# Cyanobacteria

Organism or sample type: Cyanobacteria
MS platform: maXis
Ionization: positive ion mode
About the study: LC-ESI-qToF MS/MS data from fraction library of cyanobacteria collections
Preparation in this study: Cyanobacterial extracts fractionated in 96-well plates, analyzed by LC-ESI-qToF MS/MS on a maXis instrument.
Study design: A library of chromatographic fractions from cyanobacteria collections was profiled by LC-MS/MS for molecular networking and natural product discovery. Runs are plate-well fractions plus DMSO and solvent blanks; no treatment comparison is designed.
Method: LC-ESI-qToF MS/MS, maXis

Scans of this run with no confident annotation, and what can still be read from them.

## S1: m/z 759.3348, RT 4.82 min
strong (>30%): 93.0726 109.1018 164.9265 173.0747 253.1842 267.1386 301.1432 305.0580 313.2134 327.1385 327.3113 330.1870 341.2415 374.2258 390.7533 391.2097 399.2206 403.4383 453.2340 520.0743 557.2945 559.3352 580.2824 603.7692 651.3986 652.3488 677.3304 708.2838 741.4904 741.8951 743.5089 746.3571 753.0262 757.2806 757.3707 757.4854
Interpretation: Best ion formula, uncertain: C34H54NaO17+. What was isolated is the M+2 isotope of that ion.

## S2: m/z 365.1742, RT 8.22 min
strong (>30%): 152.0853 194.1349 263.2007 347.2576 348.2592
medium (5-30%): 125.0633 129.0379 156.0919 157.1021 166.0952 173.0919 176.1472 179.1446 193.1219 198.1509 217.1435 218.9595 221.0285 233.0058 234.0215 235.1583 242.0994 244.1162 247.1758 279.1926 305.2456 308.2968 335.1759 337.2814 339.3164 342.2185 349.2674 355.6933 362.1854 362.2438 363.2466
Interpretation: Best ion formula, uncertain: C18H30KO5+. The call may need more than this one scan.
